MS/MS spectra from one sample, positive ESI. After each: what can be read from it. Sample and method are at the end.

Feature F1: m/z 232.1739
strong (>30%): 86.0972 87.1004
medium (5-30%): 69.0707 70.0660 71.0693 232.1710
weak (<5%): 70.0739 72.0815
[M+H]+ of C11H22N2O3; a weak lead is H-Ile-Val-OH, CCC(C)C(N)C(=O)NC(C(=O)O)C(C)C or something close to it. What was isolated is the M+1 isotope of that ion. Confidence 0.54. tR 52 s.

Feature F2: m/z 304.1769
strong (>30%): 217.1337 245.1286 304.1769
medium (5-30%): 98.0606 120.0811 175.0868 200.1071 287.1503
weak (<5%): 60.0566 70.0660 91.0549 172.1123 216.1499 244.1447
[M+H]+ of C15H21N5O2; probably N=C(N)NCCCC1NC(=O)C(Cc2ccccc2)NC1=O or a near isomer. Confidence 0.75. tR 52 s.
Assigned peaks: 91.0549: C7H7+; 98.0606: C5H8NO+; 120.0811: C8H10N+ loss of C7H12N4O2; 175.0868: C10H11N2O+ loss of C5H11N3O; 200.1071: C13H14NO+ loss of C2H8N4O; 217.1337: C13H17N2O+ loss of C2H5N3O; 244.1447: C14H18N3O+ loss of CH4N2O; 245.1286: C14H17N2O2+ loss of CH5N3; 287.1503: C15H19N4O2+ loss of NH3; 304.1769: C15H22N5O2+ (precursor)
Candidates for C15H21N5O2 [M+H]+, with the chance of each: 75% N=C(N)NCCCC1NC(=O)C(Cc2ccccc2)NC1=O; 25% something else

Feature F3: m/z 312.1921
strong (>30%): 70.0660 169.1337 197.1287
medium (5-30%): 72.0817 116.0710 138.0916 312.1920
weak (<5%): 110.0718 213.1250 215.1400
[M+H]+ of C15H25N3O4; a weak lead is Pro-Val-Pro, CC(C)C(NC(=O)C1CCCN1)C(=O)N1CCCC1C(=O)O or something close to it. Confidence 0.63. tR 53 s.
Assigned peaks: 70.0660: C4H8N+; 72.0817: C4H10N+; 116.0710: C5H10NO2+ loss of C10H16N2O2; 138.0916: C8H12NO+ loss of C7H14N2O3; 169.1337: C9H17N2O+ loss of C6H9NO3; 197.1287: C10H17N2O2+ loss of C5H9NO2; 312.1920: C15H26N3O4+ (precursor)
Candidates for C15H25N3O4 [M+H]+, with the chance of each: 63% Pro-Val-Pro, CC(C)C(NC(=O)C1CCCN1)C(=O)N1CCCC1C(=O)O; 6% Val-pro-pro, CC(C)C(N)C(=O)N1CCCC1C(=O)N1CCCC1C(=O)O; 31% something else

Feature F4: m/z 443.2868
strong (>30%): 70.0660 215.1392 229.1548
Ion formula probably C21H39N4O6+. Confidence 0.81. tR 54 s.
Assigned peaks: 70.0660: C4H8N+; 215.1392: C10H19N2O3+; 229.1548: C11H21N2O3+

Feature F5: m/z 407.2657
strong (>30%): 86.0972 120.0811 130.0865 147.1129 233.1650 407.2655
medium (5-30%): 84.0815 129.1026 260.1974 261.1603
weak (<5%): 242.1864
[M+H]+ of C21H34N4O4; a weak lead is phenylalanylleucyllysine, CC(C)CC(NC(=O)C(N)Cc1ccccc1)C(=O)NC(CCCCN)C(=O)O or something close to it. Confidence 0.68. tR 55 s.
Assigned peaks: 84.0815: C5H10N+; 86.0972: C5H12N+; 120.0811: C8H10N+; 129.1026: C6H13N2O+; 130.0865: C6H12NO2+; 147.1129: C6H15N2O2+; 233.1650: C14H21N2O+ loss of C7H14N2O3; 260.1974: C12H26N3O3+ loss of C9H9NO; 261.1603: C15H21N2O2+ loss of C6H14N2O2; 407.2655: C21H35N4O4+ (precursor)
Candidates for C21H34N4O4 [M+H]+, with the chance of each: 68% phenylalanylleucyllysine, CC(C)CC(NC(=O)C(N)Cc1ccccc1)C(=O)NC(CCCCN)C(=O)O; 4% FIK, CCC(C)C(NC(=O)C(N)Cc1ccccc1)C(=O)NC(CCCCN)C(=O)O; 28% something else

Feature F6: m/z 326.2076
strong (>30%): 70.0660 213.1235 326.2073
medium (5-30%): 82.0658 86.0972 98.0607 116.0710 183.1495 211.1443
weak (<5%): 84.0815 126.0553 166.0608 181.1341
[M+H]+ of C16H27N3O4; a weak lead is Ile-Pro-Pro, CCC(C)C(N)C(=O)N1CCCC1C(=O)N1CCCC1C(=O)O or something close to it. Confidence 0.57. tR 55 s.
Assigned peaks: 70.0660: C4H8N+; 82.0658: C5H8N+; 84.0815: C5H10N+; 86.0972: C5H12N+; 98.0607: C5H8NO+; 116.0710: C5H10NO2+; 181.1341: C10H17N2O+ loss of C6H11NO3; 183.1495: C10H19N2O+ loss of C6H9NO3; 211.1443: C11H19N2O2+ loss of C5H9NO2; 213.1235: C10H17N2O3+ loss of C6H11NO; 326.2073: C16H28N3O4+ (precursor)
Candidates for C16H27N3O4 [M+H]+, with the chance of each: 57% Ile-Pro-Pro, CCC(C)C(N)C(=O)N1CCCC1C(=O)N1CCCC1C(=O)O; 13% Leu-Pro-Pro, CC(C)CC(N)C(=O)N1CCCC1C(=O)N1CCCC1C(=O)O; 30% something else

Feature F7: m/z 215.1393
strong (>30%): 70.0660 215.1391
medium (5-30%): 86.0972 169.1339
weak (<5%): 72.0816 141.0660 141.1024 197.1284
[M+H]+ of C10H18N2O3; a weak lead is H-Pro-Val-OH, CC(C)C(NC(=O)C1CCCN1)C(=O)O or something close to it. Confidence 0.54. tR 56 s.
Assigned peaks: 70.0660: C4H8N+ loss of C6H11NO3; 86.0972: C5H12N+ loss of C5H7NO3; 169.1339: C9H17N2O+ loss of CH2O2; 215.1391: C10H19N2O3+ (precursor)
Candidates for C10H18N2O3 [M+H]+, with the chance of each: 43% H-Pro-Val-OH, CC(C)C(NC(=O)C1CCCN1)C(=O)O; 57% something else

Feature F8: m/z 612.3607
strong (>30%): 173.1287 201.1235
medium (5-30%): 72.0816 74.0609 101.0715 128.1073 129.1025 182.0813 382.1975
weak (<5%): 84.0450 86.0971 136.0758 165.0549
Ion formula probably C29H50N5O9+. Confidence 0.51. tR 56 s.
Assigned peaks: 72.0816: C4H10N+; 74.0609: C3H8NO+; 101.0715: C4H9N2O+; 128.1073: C7H14NO+; 129.1025: C6H13N2O+; 173.1287: C8H17N2O2+; 182.0813: C9H12NO3+; 201.1235: C9H17N2O3+; 382.1975: C18H28N3O6+

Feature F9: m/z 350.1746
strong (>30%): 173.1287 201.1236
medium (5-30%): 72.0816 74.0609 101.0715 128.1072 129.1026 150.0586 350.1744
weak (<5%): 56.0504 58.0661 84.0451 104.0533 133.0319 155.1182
[M+H]+ of C14H27N3O5S; a weak lead is Thr-Val-Met, CSCCC(NC(=O)C(NC(=O)C(N)C(C)O)C(C)C)C(=O)O or something close to it. Confidence 0.53. tR 56 s.
Assigned peaks: 72.0816: C4H10N+; 74.0609: C3H8NO+; 101.0715: C4H9N2O+; 128.1072: C7H14NO+; 129.1026: C6H13N2O+; 150.0586: C5H12NO2S+; 173.1287: C8H17N2O2+ loss of C6H11NO3S; 201.1236: C9H17N2O3+ loss of C5H11NO2S; 350.1744: C14H28N3O5S+ (precursor)
Candidates for C14H27N3O5S [M+H]+, with the chance of each: 53% Thr-Val-Met, CSCCC(NC(=O)C(NC(=O)C(N)C(C)O)C(C)C)C(=O)O; 47% something else

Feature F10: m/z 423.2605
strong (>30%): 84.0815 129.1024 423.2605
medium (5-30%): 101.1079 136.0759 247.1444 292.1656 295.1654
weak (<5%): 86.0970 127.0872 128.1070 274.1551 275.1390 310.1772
Likely formula C21H34N4O5 ([M+H]+, ion C21H35N4O5+). Confidence 0.98. tR 57 s.
Assigned peaks: 84.0815: C5H10N+; 101.1079: C5H13N2+; 128.1070: C7H14NO+; 129.1024: C6H13N2O+; 136.0759: C8H10NO+; 247.1444: C14H19N2O2+ loss of C7H16N2O3; 292.1656: C15H22N3O3+ loss of C6H13NO2; 295.1654: C15H23N2O4+ loss of C6H12N2O; 423.2605: C21H35N4O5+ (precursor)
Candidates for C21H34N4O5 [M+H]+, with the chance of each: 30% Lys-Tyr-Leu, CC(C)CC(NC(=O)C(Cc1ccc(O)cc1)NC(=O)C(N)CCCCN)C(=O)O; 14% Lys-Tyr-Ile, CCC(C)C(NC(=O)C(Cc1ccc(O)cc1)NC(=O)C(N)CCCCN)C(=O)O; 56% something else

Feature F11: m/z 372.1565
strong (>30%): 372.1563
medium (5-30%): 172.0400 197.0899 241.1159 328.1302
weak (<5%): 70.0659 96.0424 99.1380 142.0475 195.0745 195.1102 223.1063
[M+Na]+ of C14H27N3O5S; a weak lead is Thr-Val-Met, CSCCC(NC(=O)C(NC(=O)C(N)C(C)O)C(C)C)C(=O)O or something close to it. Confidence 0.59. tR 57 s.
Assigned peaks: 70.0659: C4H8N+; 96.0424: C3H7NNaO+; 142.0475: C4H9NNaO3+; 195.0745: C7H12N2NaO3+ loss of C7H15NO2S; 195.1102: C8H16N2NaO2+ loss of C6H11NO3S; 197.0899: C7H14N2NaO3+ loss of C7H13NO2S; 223.1063: C9H16N2NaO3+ loss of C5H11NO2S; 241.1159: C9H18N2NaO4+ loss of C5H9NOS; 328.1302: C12H23N3NaO4S+ loss of C2H4O; 372.1563: C14H27N3NaO5S+ (precursor)
Candidates for C14H27N3O5S [M+Na]+, with the chance of each: 59% Thr-Val-Met, CSCCC(NC(=O)C(NC(=O)C(N)C(C)O)C(C)C)C(=O)O; 41% something else

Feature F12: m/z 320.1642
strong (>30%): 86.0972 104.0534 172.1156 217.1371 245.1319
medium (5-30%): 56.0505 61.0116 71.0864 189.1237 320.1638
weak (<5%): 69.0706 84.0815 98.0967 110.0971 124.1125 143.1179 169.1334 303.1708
[M+H]+ of C13H25N3O4S; a weak lead is Met-Leu-Gly, CSCCC(N)C(=O)NC(CC(C)C)C(=O)NCC(=O)O or something close to it. Confidence 0.51. tR 58 s.
Assigned peaks: 56.0505: C3H6N+; 61.0116: C2H5S+; 71.0864: C5H11+; 84.0815: C5H10N+; 86.0972: C5H12N+; 104.0534: C4H10NS+; 110.0971: C7H12N+; 172.1156: C9H18NS+ loss of C4H8N2O4; 189.1237: C8H17N2O3+ loss of C5H9NOS; 217.1371: C10H21N2OS+ loss of C3H5NO3; 245.1319: C11H21N2O2S+ loss of C2H5NO2; 320.1638: C13H26N3O4S+ (precursor)
Candidates for C13H25N3O4S [M+H]+, with the chance of each: 19% Met-Leu-Gly, CSCCC(N)C(=O)NC(CC(C)C)C(=O)NCC(=O)O; 11% Met-Ile-Gly, CCC(C)C(NC(=O)C(N)CCSC)C(=O)NCC(=O)O; 70% something else

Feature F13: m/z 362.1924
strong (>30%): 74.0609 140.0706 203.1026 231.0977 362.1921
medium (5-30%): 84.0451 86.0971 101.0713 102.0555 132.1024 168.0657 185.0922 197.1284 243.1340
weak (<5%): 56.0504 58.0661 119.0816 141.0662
[M+H]+ of C15H27N3O7; a weak lead is Thr-Glu-Ile, CCC(C)C(NC(=O)C(CCC(=O)O)NC(=O)C(N)C(C)O)C(=O)O or something close to it. Class: Polypeptides. Confidence 0.52. tR 58 s.
Assigned peaks: 74.0609: C3H8NO+; 84.0451: C4H6NO+; 86.0971: C5H12N+; 101.0713: C4H9N2O+; 102.0555: C4H8NO2+; 132.1024: C6H14NO2+; 140.0706: C7H10NO2+; 168.0657: C8H10NO3+ loss of C7H18N2O4; 185.0922: C8H13N2O3+ loss of C7H15NO4; 197.1284: C10H17N2O2+ loss of C5H11NO5; 203.1026: C8H15N2O4+ loss of C7H13NO3; 231.0977: C9H15N2O5+ loss of C6H13NO2; 243.1340: C11H19N2O4+ loss of C4H9NO3; 362.1921: C15H28N3O7+ (precursor)
Candidates for C15H27N3O7 [M+H]+, with the chance of each: 25% Thr-Glu-Leu, CC(C)CC(NC(=O)C(CCC(=O)O)NC(=O)C(N)C(C)O)C(=O)O; 9% Thr-Glu-Ile, CCC(C)C(NC(=O)C(CCC(=O)O)NC(=O)C(N)C(C)O)C(=O)O; 66% something else

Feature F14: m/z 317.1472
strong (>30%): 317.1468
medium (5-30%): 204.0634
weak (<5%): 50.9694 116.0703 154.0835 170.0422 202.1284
Likely formula C15H22N2O4 ([M+Na]+, ion C15H22N2NaO4+). Confidence 0.98. tR 59 s.
Assigned peaks: 116.0703: C5H10NO2+; 154.0835: C6H13NNaO2+ loss of C9H9NO2; 170.0422: C5H9NNaO4+ loss of C10H13N; 204.0634: C9H11NNaO3+ loss of C6H11NO; 317.1468: C15H22N2NaO4+ (precursor)
Candidates for C15H22N2O4 [M+Na]+, with the chance of each: 5% Ile-Tyr, CCC(C)C(N)C(=O)NC(Cc1ccc(O)cc1)C(=O)O; 5% H-Leu-Tyr-OH, CC(C)CC(N)C(=O)NC(Cc1ccc(O)cc1)C(=O)O; 90% something else

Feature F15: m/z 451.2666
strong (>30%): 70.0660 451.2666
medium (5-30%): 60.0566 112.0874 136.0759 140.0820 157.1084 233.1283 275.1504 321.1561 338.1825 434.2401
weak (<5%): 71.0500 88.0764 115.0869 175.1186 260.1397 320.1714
[M+H]+ of C21H34N6O5; a weak lead is Arg-Tyr-Ile, CCC(C)C(NC(=O)C(Cc1ccc(O)cc1)NC(=O)C(N)CCCN=C(N)N)C(=O)O or something close to it. Confidence 0.52. tR 60 s.
Assigned peaks: 70.0660: C4H8N+; 71.0500: C4H7O+; 88.0764: C4H10NO+; 112.0874: C5H10N3+; 115.0869: C5H11N2O+; 136.0759: C8H10NO+; 140.0820: C6H10N3O+; 157.1084: C6H13N4O+; 175.1186: C6H15N4O2+; 233.1283: C13H17N2O2+; 260.1397: C14H18N3O2+ loss of C7H17N3O3; 275.1504: C14H19N4O2+ loss of C7H16N2O3; 321.1561: C15H21N4O4+ loss of C6H14N2O; 338.1825: C15H24N5O4+ loss of C6H11NO; 434.2401: C21H32N5O5+ loss of NH3; 451.2666: C21H35N6O5+ (precursor)

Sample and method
MS platform: Q Exactive Focus
Study design: Training dataset for computational metabolomics workshops. Pseudomonas aeruginosa PA14 wild type is compared with an M1 mutant, alongside medium controls and pooled QC samples.
Preparation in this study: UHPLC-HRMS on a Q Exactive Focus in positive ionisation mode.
Run type: medium control
Method: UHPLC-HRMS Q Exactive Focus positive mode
Study: PA M1 PA14 dataset workshop material
